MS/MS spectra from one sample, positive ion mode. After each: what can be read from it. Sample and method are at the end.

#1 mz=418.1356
(83.0494 m/z, 10) "C5H7O+"
(101.0597 m/z, 21) "C5H9O2+"
(111.0442 m/z, 53) "C6H7O2+"
(129.0547 m/z, 49) "C6H9O3+"
(147.0653 m/z, 34) "C6H11O4+"
(183.1018 m/z, 23) "C10H15O3+"
(187.0754 m/z, 11) "C12H11O2+"
(201.1119 m/z, 100) "C10H17O4+"
(203.0704 m/z, 11) "C12H11O3+"
(215.0712 m/z, 10) "C13H11O3+"
(229.0869 m/z, 12) "C14H13O3+"
(231.0646 m/z, 11)
(245.0814 m/z, 14) "C14H13O4+"
(247.0968 m/z, 9) "C14H15O4+"
(273.0775 m/z, 13)
(275.0927 m/z, 11)
(283.0968 m/z, 13)
(291.0860 m/z, 21) "C15H15O6+"
(301.0712 m/z, 13) "C16H13O6+"
(309.0612 m/z, 9) "C14H13O8+"
(309.0967 m/z, 10) "C15H17O7+"
(319.0817 m/z, 41) "C16H15O7+ (CH9NO4 lost)"
(319.1185 m/z, 16)
(329.1017 m/z, 9)
(337.0544 m/z, 10)
(337.0923 m/z, 34) "C16H17O8+ (CH7NO3 lost)"
(337.1292 m/z, 13)
(347.0765 m/z, 15) "C17H15O8+ (H9NO3 lost)"
(347.1136 m/z, 24)
(355.1034 m/z, 22) "C16H19O9+ (CH5NO2 lost)"
(365.0872 m/z, 43) "C17H17O9+ (2 H2O + NH3 lost)"
(365.1253 m/z, 17)
(383.0594 m/z, 17)
(383.0978 m/z, 53) "C17H19O10+ (H2O + NH3 lost)"
(401.1070 m/z, 11) "C17H21O11+ (NH3 lost)"
(401.2171 m/z, 25)
Which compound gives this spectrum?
C17H24NO11+; most likely C17H20O11 as [M+NH4]+. No structure assigned. (p = 0.89). Elutes at 59 s.

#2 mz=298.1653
(84.0808 m/z, 2) "C5H10N+"
(86.0605 m/z, 2) "C4H8NO+"
(87.0442 m/z, 2) "C4H7O2+"
(95.0494 m/z, 2) "C6H7O+"
(97.0286 m/z, 2) "C5H5O2+"
(98.0603 m/z, 3) "C5H8NO+"
(99.0443 m/z, 3) "C5H7O2+"
(109.0650 m/z, 2) "C7H9O+"
(110.0602 m/z, 3) "C6H8NO+"
(116.0710 m/z, 2) "C5H10NO2+"
(119.0857 m/z, 2) "C9H11+"
(121.0646 m/z, 2) "C8H9O+"
(124.0756 m/z, 2) "C7H10NO+"
(138.0556 m/z, 2) "C7H8NO2+"
(139.0392 m/z, 2) "C7H7O3+"
(152.0714 m/z, 2) "C8H10NO2+"
(164.0703 m/z, 2) "C9H10NO2+"
(166.0728 m/z, 2)
(178.0867 m/z, 2) "C10H12NO2+"
(190.0867 m/z, 2)
(203.1073 m/z, 2) "C13H15O2+ (C2H9NO3 lost)"
(235.1081 m/z, 2)
(238.1443 m/z, 2) "C13H20NO3+ (C2H4O2 lost)"
(239.1041 m/z, 2)
(252.1241 m/z, 2) "C13H18NO4+ (C2H6O lost)"
(253.1195 m/z, 4)
(254.0942 m/z, 2)
(263.1025 m/z, 2)
(263.1292 m/z, 2)
(280.0905 m/z, 3)
(280.1222 m/z, 5)
(280.1571 m/z, 2)
(280.1920 m/z, 2)
(281.1134 m/z, 8)
(281.1400 m/z, 2)
(298.1661 m/z, 100) "C15H24NO5+ precursor"
Identity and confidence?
Tentative composition C15H24NO5+. A better scan would help confirm this. (p = 0.80). Elutes at 59 s.
Ranked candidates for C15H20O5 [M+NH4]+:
  C=C1C(=O)OC2C1CCC(C)C1(CCC(=O)O1)C2(C)O 9%
  C=C1C(=O)OC2C1CCC(C)C1(O)C(O)CC(=O)C21C 4%
  none of these 87%

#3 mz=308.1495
(83.0493 m/z, 1) "C5H7O+"
(84.0445 m/z, 1) "C4H6NO+"
(87.0443 m/z, 2) "C4H7O2+"
(95.0491 m/z, 1) "C6H7O+"
(97.0284 m/z, 1) "C5H5O2+"
(98.0600 m/z, 2) "C5H8NO+"
(99.0440 m/z, 1) "C5H7O2+"
(110.0602 m/z, 1) "C6H8NO+"
(111.0442 m/z, 2) "C6H7O2+"
(113.0596 m/z, 2) "C6H9O2+"
(124.0759 m/z, 1) "C7H10NO+"
(138.0549 m/z, 2) "C7H8NO2+"
(152.0708 m/z, 2) "C8H10NO2+"
(161.0957 m/z, 1) "C11H13O+"
(178.0862 m/z, 2) "C10H12NO2+"
(178.1187 m/z, 1)
(202.0863 m/z, 1) "C12H12NO2+"
(204.1019 m/z, 1) "C12H14NO2+"
(218.0806 m/z, 1) "C12H12NO3+ (C4H10O2 lost)"
(218.1184 m/z, 1) "C13H16NO2+ (C3H6O3 lost)"
(219.1132 m/z, 1)
(220.0965 m/z, 1) "C12H14NO3+ (C4H8O2 lost)"
(244.0958 m/z, 2)
(244.1350 m/z, 1)
(245.0931 m/z, 1)
(248.1286 m/z, 2) "C14H18NO3+ (C2H4O2 lost)"
(262.1136 m/z, 2)
(263.1060 m/z, 1)
(272.1314 m/z, 2)
(276.1098 m/z, 2)
(290.0695 m/z, 1)
(290.1060 m/z, 5)
(290.1465 m/z, 4)
(291.0982 m/z, 3)
(291.1332 m/z, 6)
(308.1507 m/z, 100) "C16H22NO5+ precursor"
Annotation?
Tentative composition C16H22NO5+. A better scan would help confirm this. (p = 0.73). Elutes at 60 s.

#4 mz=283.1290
(81.0700 m/z, 2) "C6H9+"
(83.0493 m/z, 2) "C5H7O+"
(89.0598 m/z, 3) "C4H9O2+"
(95.0494 m/z, 2) "C6H7O+"
(95.0856 m/z, 2) "C7H11+"
(98.0602 m/z, 2) "C5H8NO+"
(99.0442 m/z, 4) "C5H7O2+"
(109.1015 m/z, 2) "C8H13+"
(110.0602 m/z, 2) "C6H8NO+"
(123.0807 m/z, 2) "C8H11O+"
(124.0758 m/z, 3) "C7H10NO+"
(125.0598 m/z, 2) "C7H9O2+"
(147.0807 m/z, 2) "C10H11O+"
(163.1122 m/z, 2) "C11H15O+"
(167.0814 m/z, 2) "C8H11N2O2+"
(175.0876 m/z, 2) "C10H11N2O+"
(177.0905 m/z, 2) "C11H13O2+"
(193.0979 m/z, 2) "C10H13N2O2+ (C3H6O3 lost)"
(194.0812 m/z, 3) "C10H12NO3+ (C3H7NO2 lost)"
(205.1225 m/z, 2)
(219.0769 m/z, 2) "C11H11N2O3+ (C2H8O2 lost)"
(219.1158 m/z, 4)
(220.0974 m/z, 3) "C12H14NO3+ (CH5NO2 lost)"
(221.0935 m/z, 4)
(221.1292 m/z, 3) "C12H17N2O2+ (CH2O3 lost)"
(223.1098 m/z, 5)
(237.0877 m/z, 4) "C11H13N2O4+ (C2H6O lost)"
(237.1254 m/z, 5)
(239.1030 m/z, 2) "C11H15N2O4+ (C2H4O lost)"
(239.1396 m/z, 2) "C12H19N2O3+ (CO2 lost)"
(247.1106 m/z, 5)
(248.0924 m/z, 2) "C13H14NO4+ (H2O + NH3 lost)"
(265.0821 m/z, 8)
(265.1187 m/z, 18) "C13H17N2O4+ (H2O lost)"
(266.1061 m/z, 5)
(283.1305 m/z, 100) "C13H19N2O5+ precursor"
What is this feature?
C13H19N2O5+; most likely C13H18N2O5 as [M+H]+. No structure assigned. (p = 0.77). Elutes at 62 s.

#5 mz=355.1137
(99.0439 m/z, 6) "C5H7O2+"
(110.0602 m/z, 9) "C6H8NO+"
(111.0440 m/z, 6) "C6H7O2+"
(136.0756 m/z, 7) "C8H10NO+"
(138.0553 m/z, 6) "C7H8NO2+"
(140.0711 m/z, 7) "C7H10NO2+"
(151.0758 m/z, 6) "C9H11O2+"
(159.0808 m/z, 6) "C11H11O+"
(164.0704 m/z, 6) "C9H10NO2+"
(175.0752 m/z, 6) "C11H11O2+"
(206.0822 m/z, 7) "C11H12NO3+"
(230.0822 m/z, 6) "C13H12NO3+"
(246.0772 m/z, 6) "C13H12NO4+"
(247.1085 m/z, 9) "C13H15N2O3+"
(248.0917 m/z, 10) "C13H14NO4+"
(249.0861 m/z, 6)
(273.0858 m/z, 9)
(275.1034 m/z, 13) "C14H15N2O4+ (CH4O4 lost)"
(277.0814 m/z, 6) "C13H13N2O5+ (C2H6O3 lost)"
(291.0963 m/z, 19)
(291.1293 m/z, 6)
(292.0838 m/z, 10)
(292.1224 m/z, 6)
(293.1142 m/z, 18) "C14H17N2O5+ (CH2O3 lost)"
(295.0937 m/z, 8)
(309.1080 m/z, 22) "C14H17N2O6+ (CH2O2 lost)"
(309.1459 m/z, 8)
(319.0923 m/z, 33) "C15H15N2O6+ (2 H2O lost)"
(319.1295 m/z, 12)
(320.0781 m/z, 10)
(320.1161 m/z, 9)
(337.1034 m/z, 100) "C15H17N2O7+ (H2O lost)"
(337.1413 m/z, 38)
(338.0840 m/z, 18)
(338.1311 m/z, 21)
(355.1133 m/z, 97) "C15H19N2O8+ precursor"
Best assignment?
C15H19N2O8+; most likely C15H18N2O8 as [M+H]+. No structure assigned. (p = 0.86). Elutes at 63 s.

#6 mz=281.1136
(93.0699 m/z, 2) "C7H9+"
(99.0440 m/z, 2) "C5H7O2+"
(105.0697 m/z, 2) "C8H9+"
(107.0858 m/z, 2) "C8H11+"
(109.0648 m/z, 2) "C7H9O+"
(116.0707 m/z, 3) "C5H10NO2+"
(119.0855 m/z, 2) "C9H11+"
(122.0713 m/z, 2)
(123.0797 m/z, 2) "C8H11O+"
(137.0950 m/z, 2)
(147.0806 m/z, 2) "C10H11O+"
(161.0964 m/z, 2) "C11H13O+"
(165.1141 m/z, 2)
(174.0911 m/z, 2) "C11H12NO+"
(190.0874 m/z, 2) "C11H12NO2+ (C2H5NO3 lost)"
(191.0827 m/z, 2)
(191.1188 m/z, 2) "C11H15N2O+ (C2H2O4 lost)"
(207.1131 m/z, 2) "C11H15N2O2+ (C2H2O3 lost)"
(209.0934 m/z, 2)
(217.0983 m/z, 4) "C12H13N2O2+ (CH2O2 + H2O lost)"
(218.0823 m/z, 3) "C12H12NO3+ (CH5NO2 lost)"
(219.1134 m/z, 6) "C12H15N2O2+ (CH2O3 lost)"
(221.0945 m/z, 5)
(235.0713 m/z, 2) "C11H11N2O4+ (C2H6O lost)"
(235.1091 m/z, 8)
(236.0923 m/z, 3) "C12H14NO4+ (CH3NO lost)"
(237.1231 m/z, 6) "C12H17N2O3+ (CO2 lost)"
(245.0936 m/z, 5)
(245.1273 m/z, 3)
(246.0770 m/z, 2) "C13H12NO4+ (H2O + NH3 lost)"
(263.0670 m/z, 2)
(263.1033 m/z, 22) "C13H15N2O4+ (H2O lost)"
(263.1390 m/z, 10)
(264.0853 m/z, 6)
(264.1273 m/z, 3)
(281.1148 m/z, 100) "C13H17N2O5+ precursor"
What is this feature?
Ion formula C13H17N2O5+; adduct and structure open. A better scan would help confirm this. (p = 0.98). Elutes at 63 s.

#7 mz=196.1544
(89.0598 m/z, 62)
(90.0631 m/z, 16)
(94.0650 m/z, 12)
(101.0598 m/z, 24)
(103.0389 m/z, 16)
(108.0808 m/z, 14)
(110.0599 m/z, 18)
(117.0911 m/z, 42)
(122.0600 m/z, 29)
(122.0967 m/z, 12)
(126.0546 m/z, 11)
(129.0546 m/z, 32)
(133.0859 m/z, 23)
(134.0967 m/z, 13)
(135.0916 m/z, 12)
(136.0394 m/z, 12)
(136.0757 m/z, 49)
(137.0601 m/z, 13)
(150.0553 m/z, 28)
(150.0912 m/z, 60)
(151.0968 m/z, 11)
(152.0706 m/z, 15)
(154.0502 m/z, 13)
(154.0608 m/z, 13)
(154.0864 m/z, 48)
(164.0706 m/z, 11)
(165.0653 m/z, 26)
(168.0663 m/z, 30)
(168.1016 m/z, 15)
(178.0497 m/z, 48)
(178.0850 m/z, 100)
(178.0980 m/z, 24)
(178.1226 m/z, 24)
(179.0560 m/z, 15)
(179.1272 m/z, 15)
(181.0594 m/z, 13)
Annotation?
Tentative composition C8H22NO4+. A better scan would help confirm this. Elutes at 64 s.

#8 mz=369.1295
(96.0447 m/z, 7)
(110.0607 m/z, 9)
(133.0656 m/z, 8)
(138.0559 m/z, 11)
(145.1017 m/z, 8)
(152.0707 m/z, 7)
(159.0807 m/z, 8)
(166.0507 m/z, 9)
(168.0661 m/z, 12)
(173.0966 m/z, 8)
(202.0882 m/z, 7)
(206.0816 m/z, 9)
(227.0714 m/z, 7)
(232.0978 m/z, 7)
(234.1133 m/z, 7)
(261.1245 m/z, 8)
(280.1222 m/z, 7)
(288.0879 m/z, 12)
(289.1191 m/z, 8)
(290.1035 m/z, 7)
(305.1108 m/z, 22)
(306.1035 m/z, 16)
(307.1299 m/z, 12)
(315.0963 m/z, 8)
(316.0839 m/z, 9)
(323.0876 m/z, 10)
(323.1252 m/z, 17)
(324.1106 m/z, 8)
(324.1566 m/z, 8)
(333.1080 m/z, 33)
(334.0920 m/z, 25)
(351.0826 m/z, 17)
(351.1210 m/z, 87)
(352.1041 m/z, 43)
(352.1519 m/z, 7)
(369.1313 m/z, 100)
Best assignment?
Ion formula C16H21N2O8+; adduct and structure open. A better scan would help confirm this. Elutes at 65 s.

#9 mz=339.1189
(110.0601 m/z, 5) "C6H8NO+"
(124.0761 m/z, 6) "C7H10NO+"
(140.0708 m/z, 5) "C7H10NO2+"
(150.0550 m/z, 5) "C8H8NO2+"
(152.0709 m/z, 6) "C8H10NO2+"
(161.0592 m/z, 5) "C10H9O2+"
(161.0961 m/z, 5) "C11H13O+"
(163.0755 m/z, 5) "C10H11O2+"
(168.0654 m/z, 6) "C8H10NO3+"
(190.0859 m/z, 6) "C11H12NO2+"
(204.1027 m/z, 5) "C12H14NO2+"
(230.0811 m/z, 6) "C13H12NO3+"
(231.1127 m/z, 7) "C13H15N2O2+"
(232.0971 m/z, 6) "C13H14NO3+"
(233.0939 m/z, 5)
(248.0922 m/z, 6) "C13H14NO4+ (C2H5NO3 lost)"
(249.1241 m/z, 6) "C13H17N2O3+ (C2H2O4 lost)"
(261.0867 m/z, 5) "C13H13N2O4+ (C2H6O3 lost)"
(275.1020 m/z, 17) "C14H15N2O4+ (CH2O2 + H2O lost)"
(275.1385 m/z, 7)
(276.0877 m/z, 7) "C14H14NO5+ (CH5NO2 lost)"
(277.1188 m/z, 10) "C14H17N2O4+ (CH2O3 lost)"
(278.1035 m/z, 5)
(293.1133 m/z, 19) "C14H17N2O5+ (CH2O2 lost)"
(293.1488 m/z, 9)
(294.1041 m/z, 5)
(295.1288 m/z, 6) "C14H19N2O5+ (CO2 lost)"
(303.0976 m/z, 20) "C15H15N2O5+ (2 H2O lost)"
(303.1339 m/z, 13)
(304.0833 m/z, 6)
(321.0704 m/z, 7)
(321.1091 m/z, 57) "C15H17N2O6+ (H2O lost)"
(321.1460 m/z, 21)
(322.0926 m/z, 17) "C15H16NO7+ (NH3 lost)"
(322.1380 m/z, 14)
(339.1190 m/z, 100) "C15H19N2O7+ precursor"
Annotation?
C15H19N2O7+; most likely C15H18N2O7 as [M+H]+. No structure assigned. (p = 0.86). Elutes at 65 s.

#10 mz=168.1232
(89.0598 m/z, 100) "C4H9O2+ (C2H9NO2 lost)"
(98.0602 m/z, 3)
(107.0703 m/z, 6) "C4H11O3+ (C2H7NO lost)"
(122.0603 m/z, 3)
(126.0551 m/z, 17)
(133.0860 m/z, 13) "C6H13O3+ (H2O + NH3 lost)"
(140.0706 m/z, 3)
(150.0551 m/z, 4)
(150.0912 m/z, 3)
(151.0966 m/z, 52) "C6H15O4+ (NH3 lost)"
What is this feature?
[M+NH4]+ of C6H14O4, probably Triethylene glycol, OCCOCCOCCO. Likely class: Organooxygen compounds. (p = 0.81). Elutes at 66 s.
Ranked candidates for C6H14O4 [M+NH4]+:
  Triethylene glycol, OCCOCCOCCO 81%
  none of these 19%

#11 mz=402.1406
(81.0338 m/z, 16) "C5H5O+"
(99.0439 m/z, 13) "C5H7O2+"
(113.0597 m/z, 18) "C6H9O2+"
(127.0393 m/z, 16) "C6H7O3+"
(149.0599 m/z, 11) "C9H9O2+"
(159.0659 m/z, 14) "C7H11O4+"
(177.0909 m/z, 11) "C11H13O2+"
(189.0916 m/z, 12) "C12H13O2+"
(191.0927 m/z, 24)
(201.0906 m/z, 18) "C13H13O2+"
(203.0704 m/z, 12) "C12H11O3+"
(213.0912 m/z, 16) "C14H13O2+"
(215.1061 m/z, 12) "C14H15O2+"
(217.0863 m/z, 15) "C13H13O3+"
(229.0864 m/z, 17) "C14H13O3+"
(231.1019 m/z, 16) "C14H15O3+"
(243.0655 m/z, 12) "C14H11O4+"
(247.0971 m/z, 16) "C14H15O4+"
(257.0812 m/z, 18) "C15H13O4+"
(259.0973 m/z, 23) "C15H15O4+"
(275.0916 m/z, 25) "C15H15O5+"
(293.1043 m/z, 15)
(303.0874 m/z, 45) "C16H15O6+ (CH9NO4 lost)"
(303.1227 m/z, 20)
(321.0608 m/z, 24) "C15H13O8+ (C2H11NO2 lost)"
(321.0988 m/z, 47)
(331.0808 m/z, 22) "C17H15O7+ (H9NO3 lost)"
(331.1165 m/z, 14)
(339.0721 m/z, 13) "C15H15O9+ (C2H9NO lost)"
(339.1066 m/z, 25)
(349.0563 m/z, 14)
(349.0926 m/z, 64) "C17H17O8+ (2 H2O + NH3 lost)"
(349.1294 m/z, 26)
(367.0655 m/z, 28)
(367.1049 m/z, 100)
(385.1163 m/z, 39)
Best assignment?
C17H24NO10+; most likely C17H20O10 as [M+NH4]+. No structure assigned. (p = 0.94). Elutes at 66 s.

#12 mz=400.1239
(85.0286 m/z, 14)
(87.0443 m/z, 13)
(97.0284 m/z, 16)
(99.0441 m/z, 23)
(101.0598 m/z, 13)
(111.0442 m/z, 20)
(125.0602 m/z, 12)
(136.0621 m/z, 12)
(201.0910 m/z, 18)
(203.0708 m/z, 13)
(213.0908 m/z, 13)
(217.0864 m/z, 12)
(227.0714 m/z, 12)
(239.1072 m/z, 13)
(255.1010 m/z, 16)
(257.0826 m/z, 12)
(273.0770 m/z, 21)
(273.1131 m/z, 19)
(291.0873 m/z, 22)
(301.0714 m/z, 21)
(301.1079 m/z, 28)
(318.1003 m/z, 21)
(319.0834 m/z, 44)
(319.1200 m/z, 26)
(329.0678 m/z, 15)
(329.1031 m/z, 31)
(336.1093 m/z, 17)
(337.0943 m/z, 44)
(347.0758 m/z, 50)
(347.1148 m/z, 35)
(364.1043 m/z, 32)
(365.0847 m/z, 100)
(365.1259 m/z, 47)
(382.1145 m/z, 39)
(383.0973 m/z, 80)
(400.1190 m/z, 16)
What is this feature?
Tentative composition C17H22NO10+. Elutes at 68 s.

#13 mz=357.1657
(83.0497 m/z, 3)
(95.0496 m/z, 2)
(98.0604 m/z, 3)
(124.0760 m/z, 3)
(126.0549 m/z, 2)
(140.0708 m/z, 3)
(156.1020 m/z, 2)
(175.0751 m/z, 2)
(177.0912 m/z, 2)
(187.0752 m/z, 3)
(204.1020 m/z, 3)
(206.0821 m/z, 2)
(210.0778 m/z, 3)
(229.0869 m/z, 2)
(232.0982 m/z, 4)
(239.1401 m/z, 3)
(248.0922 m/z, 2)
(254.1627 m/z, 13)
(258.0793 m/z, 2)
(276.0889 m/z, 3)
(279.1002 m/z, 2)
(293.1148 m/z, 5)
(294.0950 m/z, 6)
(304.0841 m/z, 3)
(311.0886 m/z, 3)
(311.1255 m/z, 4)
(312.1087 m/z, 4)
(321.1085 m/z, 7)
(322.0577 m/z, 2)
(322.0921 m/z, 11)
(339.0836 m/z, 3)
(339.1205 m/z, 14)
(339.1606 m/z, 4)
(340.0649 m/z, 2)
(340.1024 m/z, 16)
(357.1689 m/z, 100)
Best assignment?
Precursor loses C2H7N to 312.1087. Small ions: 156.1020 C8H14NO2+, 140.0708 C7H10NO2+, 126.0549 C6H8NO2+, 124.0760 C7H10NO+, 98.0604 C5H8NO+, 95.0496 C6H7O+, 83.0497 C5H7O+. Formula: undetermined. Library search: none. Elutes at 69 s.

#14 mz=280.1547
(85.0286 m/z, 1) "C4H5O2+"
(95.0491 m/z, 1) "C6H7O+"
(95.0853 m/z, 1) "C7H11+"
(97.0284 m/z, 1) "C5H5O2+"
(100.0756 m/z, 1) "C5H10NO+"
(109.0651 m/z, 1) "C7H9O+"
(110.0600 m/z, 2) "C6H8NO+"
(111.0440 m/z, 1) "C6H7O2+"
(124.0759 m/z, 1) "C7H10NO+"
(134.0967 m/z, 1) "C9H12N+"
(136.0759 m/z, 1) "C8H10NO+"
(150.0914 m/z, 1) "C9H12NO+"
(152.0706 m/z, 1) "C8H10NO2+"
(164.0706 m/z, 2) "C9H10NO2+"
(176.0708 m/z, 1) "C10H10NO2+"
(190.0862 m/z, 1) "C11H12NO2+ (C4H10O2 lost)"
(192.1023 m/z, 2) "C11H14NO2+ (C4H8O2 lost)"
(194.0812 m/z, 1) "C10H12NO3+ (C5H10O lost)"
(206.1178 m/z, 1) "C12H16NO2+ (C3H6O2 lost)"
(216.1024 m/z, 2) "C13H14NO2+ (C2H8O2 lost)"
(218.1183 m/z, 2) "C13H16NO2+ (C2H6O2 lost)"
(220.0977 m/z, 2) "C12H14NO3+ (C3H8O lost)"
(220.1337 m/z, 1) "C13H18NO2+ (C2H4O2 lost)"
(221.0918 m/z, 1)
(234.1138 m/z, 2)
(234.1492 m/z, 1) "C14H20NO2+ (CH2O2 lost)"
(235.1080 m/z, 2)
(244.0981 m/z, 1)
(245.0959 m/z, 1)
(262.0712 m/z, 1)
(262.0786 m/z, 1)
(262.1095 m/z, 7)
(262.1453 m/z, 2)
(262.1811 m/z, 1)
(263.1027 m/z, 3)
(280.1556 m/z, 100) "C15H22NO4+ precursor"
Which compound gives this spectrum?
Tentative composition C15H22NO4+. (p = 0.81). Elutes at 69 s.

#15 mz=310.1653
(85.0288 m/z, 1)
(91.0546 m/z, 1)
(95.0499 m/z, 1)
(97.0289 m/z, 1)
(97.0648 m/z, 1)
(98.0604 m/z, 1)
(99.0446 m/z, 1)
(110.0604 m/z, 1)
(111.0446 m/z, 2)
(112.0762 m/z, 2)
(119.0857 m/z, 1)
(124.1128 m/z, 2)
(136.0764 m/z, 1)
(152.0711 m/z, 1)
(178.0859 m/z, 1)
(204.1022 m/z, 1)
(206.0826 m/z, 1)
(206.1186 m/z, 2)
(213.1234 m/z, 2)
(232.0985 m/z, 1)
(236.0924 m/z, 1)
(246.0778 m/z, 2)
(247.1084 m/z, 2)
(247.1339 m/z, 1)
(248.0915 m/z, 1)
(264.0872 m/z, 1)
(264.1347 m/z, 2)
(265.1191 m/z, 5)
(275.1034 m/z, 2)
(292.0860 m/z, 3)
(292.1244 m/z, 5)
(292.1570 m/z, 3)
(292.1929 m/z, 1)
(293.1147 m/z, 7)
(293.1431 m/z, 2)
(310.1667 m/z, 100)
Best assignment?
Ion formula C16H24NO5+; adduct and structure open. Another ion of the same compound would help confirm this. Elutes at 69 s.

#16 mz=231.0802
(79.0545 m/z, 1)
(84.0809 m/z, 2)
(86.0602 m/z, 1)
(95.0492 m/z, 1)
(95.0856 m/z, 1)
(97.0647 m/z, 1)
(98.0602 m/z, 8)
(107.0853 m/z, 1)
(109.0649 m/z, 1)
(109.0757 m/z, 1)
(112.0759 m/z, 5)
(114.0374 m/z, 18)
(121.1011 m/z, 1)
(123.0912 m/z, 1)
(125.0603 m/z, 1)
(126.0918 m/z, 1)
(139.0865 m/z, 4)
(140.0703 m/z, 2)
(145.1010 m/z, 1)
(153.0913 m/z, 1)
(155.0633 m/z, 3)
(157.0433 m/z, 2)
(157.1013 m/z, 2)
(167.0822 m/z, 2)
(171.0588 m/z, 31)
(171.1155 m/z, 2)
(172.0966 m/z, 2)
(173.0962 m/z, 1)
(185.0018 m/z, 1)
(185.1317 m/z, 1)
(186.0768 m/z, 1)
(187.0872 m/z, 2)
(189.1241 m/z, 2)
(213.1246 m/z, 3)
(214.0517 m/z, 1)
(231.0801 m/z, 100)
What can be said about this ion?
Precursor loses C2H4O2 to 171.0588. Formula candidates: C9H15N2O3S+ 0.76. If right, neutral C9H14N2O3S, [M+H]+. Assuming C9H15N2O3S+: main product ions: 172.0966 C8H14NO3+, 171.0588 C7H11N2OS+, 167.0822 C8H11N2O2+, 157.0433 C6H9N2OS+, 155.0633 C7H11N2S+, 153.0913 C9H13O2+, 140.0703 C7H10NO2+, 139.0865 C7H11N2O+, 114.0374 C5H8NS+, 112.0759 C6H10NO+, 109.0649 C7H9O+, 98.0602 C5H8NO+, 97.0647 C6H9O+, 95.0492 C6H7O+, 86.0602 C4H8NO+, 84.0809 C5H10N+. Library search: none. Elutes at 72 s.

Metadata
Source given for the study: environmental samples
Acquired on: Q Exactive
Preparation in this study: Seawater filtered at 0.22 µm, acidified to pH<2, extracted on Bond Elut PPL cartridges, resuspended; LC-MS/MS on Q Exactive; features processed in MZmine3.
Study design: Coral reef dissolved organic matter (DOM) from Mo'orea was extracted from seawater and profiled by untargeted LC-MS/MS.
Setting: coral reef, Mo'orea
Method: Q Exactive LC-MS/MS, PPL extract
Material: seawater DOM (PPL extract)
Study: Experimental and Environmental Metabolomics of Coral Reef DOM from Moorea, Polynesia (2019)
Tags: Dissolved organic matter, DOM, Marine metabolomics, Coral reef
